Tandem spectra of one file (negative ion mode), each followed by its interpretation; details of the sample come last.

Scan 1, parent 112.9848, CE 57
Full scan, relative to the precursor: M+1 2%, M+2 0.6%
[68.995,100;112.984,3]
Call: Tentatively Trifluoroacetic acid, O=C(O)C(F)(F)F (C2HF3O2, [M-H]-). (p = 0.60). Retention time: 21 s.
Structure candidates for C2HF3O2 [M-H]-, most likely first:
  Trifluoroacetic acid, O=C(O)C(F)(F)F: 60%
  none of these: 40%
Peaks:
  112.984 C2F3O2- precursor
  68.995 CF3- (CO2 lost)

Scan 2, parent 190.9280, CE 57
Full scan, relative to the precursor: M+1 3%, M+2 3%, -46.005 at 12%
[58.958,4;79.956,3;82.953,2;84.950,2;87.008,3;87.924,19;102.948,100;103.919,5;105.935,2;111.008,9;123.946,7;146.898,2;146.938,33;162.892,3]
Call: Reads as inorganic or metal-containing ion. (p = 0.80). Retention time: 21 s.

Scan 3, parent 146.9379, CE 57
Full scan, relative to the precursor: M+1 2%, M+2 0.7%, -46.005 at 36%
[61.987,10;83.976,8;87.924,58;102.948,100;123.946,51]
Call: Reads as inorganic or metal-containing ion. (p = 0.80). Retention time: 21 s.

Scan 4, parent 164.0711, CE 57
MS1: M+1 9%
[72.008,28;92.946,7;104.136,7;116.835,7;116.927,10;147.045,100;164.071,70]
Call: Likely Phenylalanine, NC(Cc1ccccc1)C(=O)O or a close isomer (C9H11NO2, [M-H]-). Class: Carboxylic acids and derivatives. (p = 0.82). Retention time: 22 s.
Structure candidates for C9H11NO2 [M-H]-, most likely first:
  Phenylalanine, NC(Cc1ccccc1)C(=O)O: 44%
  none of these: 56%
Peaks:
  164.071 C9H10NO2- precursor
  147.045 C9H7O2- (NH3 lost)
  72.008 C2H2NO2- (C7H8 lost)

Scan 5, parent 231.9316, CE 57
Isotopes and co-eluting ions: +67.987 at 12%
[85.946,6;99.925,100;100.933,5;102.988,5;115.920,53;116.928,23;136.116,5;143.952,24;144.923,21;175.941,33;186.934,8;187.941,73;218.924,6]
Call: Reads as inorganic or metal-containing ion. (p = 0.80). Retention time: 27 s.

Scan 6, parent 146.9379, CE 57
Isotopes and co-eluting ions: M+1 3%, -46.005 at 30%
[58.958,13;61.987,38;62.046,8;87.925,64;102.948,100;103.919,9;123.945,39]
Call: Reads as inorganic or metal-containing ion. (p = 0.80). Retention time: 27 s.

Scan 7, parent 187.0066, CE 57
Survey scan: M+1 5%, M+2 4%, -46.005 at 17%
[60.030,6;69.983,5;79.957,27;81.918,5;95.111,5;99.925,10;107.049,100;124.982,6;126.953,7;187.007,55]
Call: Composition C7H7O4S-; not identified further. Class: Organic sulfuric acids and derivatives. This scan alone may not settle the call. (p = 0.98). Retention time: 27 s.
Peaks:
  187.007 C7H7O4S- precursor
  107.049 C7H7O- (SO3 lost)

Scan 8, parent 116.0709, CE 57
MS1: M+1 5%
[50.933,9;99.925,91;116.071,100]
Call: Composition C5H10NO2-; not identified further. This scan alone may not settle the call. Retention time: 28 s.

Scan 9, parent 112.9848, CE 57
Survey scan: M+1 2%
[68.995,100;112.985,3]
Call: Tentatively Trifluoroacetic acid, O=C(O)C(F)(F)F (C2HF3O2, [M-H]-). (p = 0.60). Retention time: 29 s.
Structure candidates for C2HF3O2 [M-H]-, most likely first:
  Trifluoroacetic acid, O=C(O)C(F)(F)F: 60%
  none of these: 40%
Peaks:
  112.985 C2F3O2- precursor
  68.995 CF3- (CO2 lost)

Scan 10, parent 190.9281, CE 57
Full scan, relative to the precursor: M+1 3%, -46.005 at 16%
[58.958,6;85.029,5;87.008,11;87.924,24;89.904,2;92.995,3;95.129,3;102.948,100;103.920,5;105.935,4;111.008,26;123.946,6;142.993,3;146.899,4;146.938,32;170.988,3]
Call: Reads as inorganic or metal-containing ion. (p = 0.80). Retention time: 31 s.

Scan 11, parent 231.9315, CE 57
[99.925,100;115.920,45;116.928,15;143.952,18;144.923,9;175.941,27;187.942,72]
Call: Reads as inorganic or metal-containing ion. (p = 0.80). Retention time: 31 s.

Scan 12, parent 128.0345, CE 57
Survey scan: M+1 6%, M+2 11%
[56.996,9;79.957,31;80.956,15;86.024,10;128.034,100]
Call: Tentative composition C5H6NO3-. This scan alone may not settle the call. Retention time: 31 s.

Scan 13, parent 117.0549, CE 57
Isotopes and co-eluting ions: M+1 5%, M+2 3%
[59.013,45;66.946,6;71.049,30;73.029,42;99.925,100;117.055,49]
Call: Composition C5H9O3-; not identified further. (p = 0.99). Retention time: 32 s.
Peaks:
  117.055 C5H9O3- precursor
  73.029 C3H5O2- (C2H4O lost)
  71.049 C4H7O- (CH2O2 lost)
  59.013 C2H3O2- (C3H6O lost)

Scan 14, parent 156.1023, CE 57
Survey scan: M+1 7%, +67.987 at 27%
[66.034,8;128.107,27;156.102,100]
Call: C8H14NO2-; most likely C8H15NO2 as [M-H]-. No structure assigned. (p = 0.80). Retention time: 33 s.
Peaks:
  156.102 C8H14NO2- precursor
  128.107 C7H14NO- (CO lost)
  66.034 C4H4N- (C4H10O2 lost)

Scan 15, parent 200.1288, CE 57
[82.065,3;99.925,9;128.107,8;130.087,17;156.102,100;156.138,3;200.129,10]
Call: C10H18NO3-; most likely C10H19NO3 as [M-H]-. No structure assigned. Class: Carboxylic acids and derivatives. (p = 0.87) The spectrum may be mixed. Retention time: 34 s.
Peaks:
  200.129 C10H18NO3- precursor
  156.102 C8H14NO2- (C2H4O lost)
  130.087 C6H12NO2- (C4H6O lost)
  128.107 C7H14NO- (C3H4O2 lost)

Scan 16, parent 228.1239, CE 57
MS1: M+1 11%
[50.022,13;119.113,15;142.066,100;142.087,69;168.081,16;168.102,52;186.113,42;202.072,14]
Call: Tentative composition C11H18NO4-. (p = 0.58). Retention time: 34 s.
Peaks:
  186.113 C9H16NO3- (C2H2O lost)
  168.102 C9H14NO2- (C2H4O2 lost)
  142.087 C7H12NO2- (C4H6O2 lost)
  142.066 C10H8N- (CH10O4 lost)

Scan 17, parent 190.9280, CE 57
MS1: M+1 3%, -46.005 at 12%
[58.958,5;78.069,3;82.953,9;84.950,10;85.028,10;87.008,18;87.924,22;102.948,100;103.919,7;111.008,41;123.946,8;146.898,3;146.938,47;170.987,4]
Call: Reads as inorganic or metal-containing ion. (p = 0.80). Retention time: 35 s.

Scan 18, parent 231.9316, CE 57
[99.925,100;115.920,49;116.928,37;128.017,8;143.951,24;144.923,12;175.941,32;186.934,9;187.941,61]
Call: Reads as inorganic or metal-containing ion. (p = 0.80). Retention time: 35 s.

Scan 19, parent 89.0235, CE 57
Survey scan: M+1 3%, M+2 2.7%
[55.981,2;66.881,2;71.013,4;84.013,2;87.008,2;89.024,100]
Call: [M-H]- of C3H6O3; a weak lead is Dihydroxyacetone, O=C(CO)CO or something close to it. Retention time: 35 s.

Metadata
Instrument: Thermo Q Exactive HF hybrid Orbitrap
Study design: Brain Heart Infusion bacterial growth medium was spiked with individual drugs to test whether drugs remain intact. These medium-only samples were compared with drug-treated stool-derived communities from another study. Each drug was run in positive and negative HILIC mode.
Run details: material: bacterial growth medium; dose: 20 µM; treatment: Tetrahydrozolinehydrochloride; medium: Brain Heart Infusion; run type: medium control
Dataset: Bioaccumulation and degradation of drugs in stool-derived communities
